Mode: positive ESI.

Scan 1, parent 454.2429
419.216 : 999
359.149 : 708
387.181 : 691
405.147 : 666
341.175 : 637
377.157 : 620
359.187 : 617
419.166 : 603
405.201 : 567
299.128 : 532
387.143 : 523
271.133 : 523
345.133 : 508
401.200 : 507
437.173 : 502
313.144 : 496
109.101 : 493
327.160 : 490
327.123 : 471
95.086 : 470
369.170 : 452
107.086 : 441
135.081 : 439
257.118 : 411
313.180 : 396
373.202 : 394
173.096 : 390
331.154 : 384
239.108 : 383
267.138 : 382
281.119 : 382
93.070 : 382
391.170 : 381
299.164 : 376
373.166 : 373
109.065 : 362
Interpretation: Composition C23H36NO8+; not identified further. RT = 475 s

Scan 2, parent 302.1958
193.086 : 999
165.091 : 528 = C10H13O2+
142.086 : 422
253.107 : 356
225.112 : 272 = C12H17O4+
235.133 : 189 = C14H19O3+
253.143 : 188 = C14H21O4+
132.066 : 171
211.096 : 164
105.070 : 162 = C8H9+
221.081 : 161
151.075 : 146 = C9H11O2+
133.065 : 139 = C9H9O+
147.081 : 133 = C10H11O+
207.138 : 133 = C13H19O2+
161.060 : 127 = C10H9O2+
203.107 : 123 = C13H15O2+
147.117 : 116 = C11H15+
175.075 : 114
189.127 : 112 = C13H17O+
267.159 : 107 = C15H23O4+
121.101 : 100 = C9H13+
175.112 : 97 = C12H15O+
235.097 : 96
174.076 : 96 = C7H12NO4+
207.101 : 95 = C12H15O3+
142.050 : 95
149.096 : 95 = C10H13O+
95.086 : 93 = C7H11+
179.071 : 92
107.086 : 86 = C8H11+
217.123 : 86 = C14H17O2+
221.153 : 84 = C14H21O2+
119.086 : 83 = C9H11+
203.070 : 81
133.101 : 79 = C10H13+
Interpretation: Ion formula probably C15H28NO5+. This scan alone may not settle the call. RT = 476 s

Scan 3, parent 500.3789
117.091 : 999 = C6H13O2+
175.133 : 451 = C9H19O3+
233.175 : 177 = C12H25O4+
115.075 : 148 = C6H11O2+
483.353 : 65 = C24H51O9+
97.065 : 46 = C6H9O+
192.138 : 44 = C12H18NO+
291.217 : 44
99.081 : 44 = C6H11O+
251.186 : 42 = C12H27O5+
433.192 : 41
Interpretation: [M+NH4]+ of C24H50O9, probably PPG (8), CC(O)COC(C)COC(C)COC(C)COC(C)COC(C)COC(C)COC(C)CO. RT = 476 s.
Candidates for C24H50O9 [M+NH4]+, with the chance of each: PPG (8), CC(O)COC(C)COC(C)COC(C)COC(C)COC(C)COC(C)COC(C)CO, p=0.74 | OCCCOCCCOCCCOCCCOCCCOCCCOCCCOCCCO, p=0.05 | CC(O)COC(C)COC(C)COC(C)COCC(C)OCC(C)OCC(C)OCC(C)O, p=0.04 | something else, p=0.17

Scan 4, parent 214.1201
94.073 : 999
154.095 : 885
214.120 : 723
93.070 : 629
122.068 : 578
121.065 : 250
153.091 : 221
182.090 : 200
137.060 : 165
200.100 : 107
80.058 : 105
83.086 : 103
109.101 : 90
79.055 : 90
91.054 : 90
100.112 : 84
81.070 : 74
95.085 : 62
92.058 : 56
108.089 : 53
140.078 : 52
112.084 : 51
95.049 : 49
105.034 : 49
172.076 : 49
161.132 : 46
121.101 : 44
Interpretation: Ion formula probably C12H17NNaO+. This scan alone may not settle the call. Some main peaks are unassigned, so the spectrum may be mixed. RT = 477 s

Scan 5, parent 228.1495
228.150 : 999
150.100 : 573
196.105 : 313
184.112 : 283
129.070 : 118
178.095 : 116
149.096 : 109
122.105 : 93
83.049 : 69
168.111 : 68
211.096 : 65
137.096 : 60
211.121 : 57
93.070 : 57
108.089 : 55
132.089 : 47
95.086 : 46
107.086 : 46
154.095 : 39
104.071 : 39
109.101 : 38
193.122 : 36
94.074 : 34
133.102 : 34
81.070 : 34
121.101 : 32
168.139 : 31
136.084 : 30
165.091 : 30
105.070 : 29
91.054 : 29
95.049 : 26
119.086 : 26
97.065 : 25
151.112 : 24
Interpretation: Ion formula probably C14H18N3+. This scan alone may not settle the call. RT = 479 s

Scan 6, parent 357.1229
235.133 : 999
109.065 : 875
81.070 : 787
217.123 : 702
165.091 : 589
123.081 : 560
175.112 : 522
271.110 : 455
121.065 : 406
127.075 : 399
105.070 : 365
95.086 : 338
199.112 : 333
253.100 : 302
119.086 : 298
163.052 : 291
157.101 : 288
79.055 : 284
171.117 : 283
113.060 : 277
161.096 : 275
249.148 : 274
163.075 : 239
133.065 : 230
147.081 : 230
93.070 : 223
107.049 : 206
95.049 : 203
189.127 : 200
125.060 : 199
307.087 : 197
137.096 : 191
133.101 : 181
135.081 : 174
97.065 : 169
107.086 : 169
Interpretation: Fragments with one fitting formula: 171.117 C13H15+, 165.091 C10H13O2+, 157.101 C12H13+, 137.096 C9H13O+, 135.081 C9H11O+, 133.101 C10H13+, 127.075 C7H11O2+, 125.060 C7H9O2+, 123.081 C8H11O+, 121.065 C8H9O+, 119.086 C9H11+, 113.060 C6H9O2+, 109.065 C7H9O+, 107.086 C8H11+, 107.049 C7H7O+, 105.070 C8H9+, 97.065 C6H9O+, 95.086 C7H11+, 95.049 C6H7O+, 93.070 C7H9+, 81.070 C6H9+, 79.055 C6H7+. RT = 479 s

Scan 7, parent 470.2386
403.179 : 999
375.181 : 912 = C21H27O6+
421.195 : 898
435.206 : 866
343.155 : 818 = C20H23O5+
357.170 : 698 = C21H25O5+
361.128 : 616
385.165 : 614 = C22H25O6+
283.133 : 599
375.143 : 580 = C20H23O7+
361.166 : 568 = C20H25O6+
297.148 : 567
315.159 : 563
421.146 : 561
325.144 : 560 = C20H21O4+
255.139 : 557 = C17H19O2+
109.065 : 551 = C7H9O+
95.086 : 550 = C7H11+
287.128 : 540
241.123 : 528 = C16H17O2+
83.086 : 513 = C6H11+
133.101 : 513 = C10H13+
147.080 : 510 = C10H11O+
329.138 : 509
107.086 : 506 = C8H11+
269.117 : 501
343.117 : 496
81.070 : 493 = C6H9+
119.086 : 492 = C9H11+
389.160 : 489 = C21H25O7+
371.149 : 487 = C21H23O6+
199.112 : 475 = C14H15O+
393.149 : 475
135.081 : 473 = C9H11O+
271.133 : 472
177.091 : 471 = C11H13O2+
Interpretation: C23H36NO9+; most likely C23H32O9 as [M+NH4]+. No structure assigned. RT = 481 s

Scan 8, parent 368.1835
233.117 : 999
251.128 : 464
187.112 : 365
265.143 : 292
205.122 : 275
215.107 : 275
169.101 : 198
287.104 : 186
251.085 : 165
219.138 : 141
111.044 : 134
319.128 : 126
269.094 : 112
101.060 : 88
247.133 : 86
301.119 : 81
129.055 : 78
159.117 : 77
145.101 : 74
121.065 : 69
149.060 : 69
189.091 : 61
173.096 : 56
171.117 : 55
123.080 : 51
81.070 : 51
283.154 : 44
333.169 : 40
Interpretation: Reads as calcium adduct ion (CaC14H31N3O4Na+). RT = 482 s

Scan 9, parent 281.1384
151.075 : 999 = C9H11O2+
249.112 : 815 = C14H17O4+
231.102 : 777 = C14H15O3+
99.044 : 568 = C5H7O2+
249.071 : 500
105.070 : 485 = C8H9+
203.107 : 440 = C13H15O2+
179.070 : 394 = C10H11O3+
85.029 : 387 = C4H5O2+
267.123 : 377 = C14H19O5+
189.049 : 366
137.060 : 348 = C8H9O2+
133.065 : 344 = C9H9O+
123.080 : 340 = C8H11O+
221.117 : 335 = C13H17O3+
109.065 : 327 = C7H9O+
235.055 : 292
189.091 : 268 = C12H13O2+
165.091 : 267 = C10H13O2+
153.055 : 223 = C8H9O3+
175.112 : 217 = C12H15O+
157.101 : 188 = C12H13+
263.164 : 182
185.096 : 181 = C13H13O+
161.096 : 176 = C11H13O+
127.039 : 174 = C6H7O3+
179.106 : 154 = C11H15O2+
213.091 : 154 = C14H13O2+
161.060 : 141 = C10H9O2+
95.049 : 141 = C6H7O+
95.086 : 137 = C7H11+
91.054 : 136 = C7H7+
193.086 : 128 = C11H13O3+
97.065 : 127 = C6H9O+
125.060 : 126 = C7H9O2+
133.101 : 125 = C10H13+
Interpretation: C15H21O5+; most likely C15H20O5 as [M+H]+. No structure assigned. RT = 484 s

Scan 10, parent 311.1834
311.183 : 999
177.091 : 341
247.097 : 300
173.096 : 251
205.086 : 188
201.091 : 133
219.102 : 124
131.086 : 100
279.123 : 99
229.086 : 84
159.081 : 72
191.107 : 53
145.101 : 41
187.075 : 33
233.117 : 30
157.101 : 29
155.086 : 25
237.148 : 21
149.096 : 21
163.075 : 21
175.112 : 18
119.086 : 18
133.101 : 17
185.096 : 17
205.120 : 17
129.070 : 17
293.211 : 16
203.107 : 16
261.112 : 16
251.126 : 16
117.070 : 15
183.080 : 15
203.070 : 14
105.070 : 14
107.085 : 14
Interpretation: Composition C15H28NaO5+; not identified further. This ion alone may not settle the call. RT = 487 s

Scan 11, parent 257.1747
193.159 : 999 = C13H21O+
221.154 : 655 = C14H21O2+
225.168 : 360
97.065 : 252 = C6H9O+
239.164 : 249 = C14H23O3+
113.060 : 173 = C6H9O2+
207.157 : 133
123.080 : 120 = C8H11O+
125.060 : 119 = C7H9O2+
161.133 : 114 = C12H17+
119.086 : 108 = C9H11+
109.101 : 98 = C8H13+
95.086 : 97 = C7H11+
127.112 : 94 = C8H15O+
165.091 : 93
147.117 : 88 = C11H15+
151.075 : 83
183.102 : 80 = C10H15O3+
81.070 : 76 = C6H9+
193.086 : 75
105.070 : 71 = C8H9+
193.123 : 71 = C12H17O2+
133.101 : 70 = C10H13+
197.154 : 67 = C12H21O2+
137.096 : 62 = C9H13O+
179.143 : 52 = C12H19O+
147.080 : 51
175.148 : 48 = C13H19+
107.086 : 48 = C8H11+
203.143 : 46 = C14H19O+
79.054 : 43 = C6H7+
93.070 : 42 = C7H9+
Interpretation: C14H25O4+; most likely C14H24O4 as [M+H]+. No structure assigned. RT = 489 s

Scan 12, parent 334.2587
221.154 : 999 = C14H21O2+
253.180 : 456 = C15H25O3+
193.159 : 163
113.096 : 141 = C7H13O+
239.164 : 139 = C14H23O3+
289.201 : 128 = C15H29O5+
174.953 : 112
129.055 : 112 = C6H9O3+
271.192 : 95
81.070 : 89 = C6H9+
141.091 : 88 = C8H13O2+
317.175 : 85
95.086 : 84 = C7H11+
85.101 : 83 = C6H13+
253.106 : 76
137.060 : 70 = C8H9O2+
193.086 : 67
203.143 : 66 = C14H19O+
111.044 : 65 = C6H7O2+
123.080 : 64 = C8H11O+
107.086 : 64 = C8H11+
119.086 : 64 = C9H11+
285.136 : 62
207.101 : 56
165.091 : 54 = C10H13O2+
225.111 : 53
109.065 : 53 = C7H9O+
183.102 : 52 = C10H15O3+
147.080 : 52 = C10H11O+
127.075 : 52 = C7H11O2+
109.101 : 51 = C8H13+
299.163 : 49
125.096 : 49 = C8H13O+
151.075 : 48 = C9H11O2+
175.148 : 47 = C13H19+
267.125 : 46
Interpretation: C17H36NO5+; most likely C17H32O5 as [M+NH4]+. No structure assigned. RT = 490 s

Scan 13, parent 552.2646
155.070 : 999 = C8H11O3+
87.044 : 418 = C4H7O2+
259.118 : 287 = C12H19O6+
173.081 : 223 = C8H13O4+
191.091 : 116 = C8H15O5+
345.154 : 114 = C16H25O8+
277.128 : 92 = C12H21O7+
241.106 : 82
105.055 : 69 = C4H9O3+
363.164 : 60 = C16H27O9+
Interpretation: [M+NH4]+ of C24H38O13, probably CC(O)CC(=O)OC(C)CC(=O)OC(C)CC(=O)OC(C)CC(=O)OC(C)CC(=O)OC(C)CC(=O)O. RT = 492 s.
Candidates for C24H38O13 [M+NH4]+, with the chance of each: CC(O)CC(=O)OC(C)CC(=O)OC(C)CC(=O)OC(C)CC(=O)OC(C)CC(=O)OC(C)CC(=O)O, p=0.75 | something else, p=0.25

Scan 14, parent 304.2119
125.060 : 999 = C7H9O2+
195.102 : 889
223.097 : 772
255.123 : 770
163.075 : 679 = C10H11O2+
227.128 : 619 = C12H19O4+
135.080 : 605 = C9H11O+
167.107 : 430 = C10H15O2+
177.091 : 403
157.086 : 390 = C8H13O3+
136.043 : 338
237.149 : 335 = C14H21O3+
237.113 : 276
219.138 : 247 = C14H19O2+
97.065 : 247 = C6H9O+
107.086 : 242 = C8H11+
209.117 : 239 = C12H17O3+
213.111 : 229
185.081 : 220
178.053 : 217
205.086 : 217
149.096 : 211 = C10H13O+
273.134 : 190
205.122 : 188 = C13H17O2+
93.070 : 180 = C7H9+
121.065 : 180 = C8H9O+
121.101 : 172 = C9H13+
241.105 : 170
99.080 : 161 = C6H11O+
191.143 : 159 = C13H19O+
191.070 : 139
251.164 : 130 = C15H23O3+
117.070 : 129 = C9H9+
181.086 : 125
153.055 : 124 = C8H9O3+
95.086 : 124 = C7H11+
Interpretation: C15H30NO5+; most likely C15H26O5 as [M+NH4]+. No structure assigned. This scan alone may not settle the call. RT = 494 s

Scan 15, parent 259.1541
167.107 : 999 = C10H15O2+
195.101 : 831 = C11H15O3+
121.101 : 568 = C9H13+
213.112 : 524 = C11H17O4+
83.049 : 394 = C5H7O+
149.096 : 366 = C10H13O+
151.112 : 288 = C10H15O+
177.091 : 194 = C11H13O2+
199.133 : 135 = C11H19O3+
227.128 : 117 = C12H19O4+
111.044 : 109 = C6H7O2+
93.070 : 87 = C7H9+
131.085 : 62 = C10H11+
133.101 : 43 = C10H13+
139.112 : 41 = C9H15O+
Interpretation: [M+H]+ of C13H22O5; a weak lead is dimethyl 4-oxoundecanedioate, COC(=O)CCCCCCC(=O)CCC(=O)OC or something close to it. RT = 494 s.
Candidates for C13H22O5 [M+H]+, with the chance of each: dimethyl 4-oxoundecanedioate, COC(=O)CCCCCCC(=O)CCC(=O)OC, p=0.14 | something else, p=0.86

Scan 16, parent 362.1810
155.070 : 999 = C8H11O3+
345.155 : 228 = C16H25O8+
259.118 : 199 = C12H19O6+
87.044 : 196 = C4H7O2+
173.081 : 101 = C8H13O4+
241.106 : 97 = C12H17O5+
115.075 : 77 = C6H11O2+
193.086 : 49 = C11H13O3+
Interpretation: Tentatively CC1CC(=O)OC(C)CC(=O)OC(C)CC(=O)OC(C)CC(=O)O1 (C16H24O8, [M+NH4]+). RT = 495 s.
Candidates for C16H24O8 [M+NH4]+, with the chance of each: CC1CC(=O)OC(C)CC(=O)OC(C)CC(=O)OC(C)CC(=O)O1, p=0.51 | something else, p=0.49

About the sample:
Source given for the study: environmental samples
MS platform: Q Exactive
Study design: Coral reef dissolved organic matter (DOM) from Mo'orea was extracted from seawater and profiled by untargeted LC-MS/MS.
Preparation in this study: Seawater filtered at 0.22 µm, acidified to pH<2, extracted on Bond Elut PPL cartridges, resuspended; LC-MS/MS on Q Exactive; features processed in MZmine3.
Material: seawater DOM (PPL extract)
Setting: coral reef, Mo'orea
Method: Q Exactive LC-MS/MS, PPL extract
Dataset: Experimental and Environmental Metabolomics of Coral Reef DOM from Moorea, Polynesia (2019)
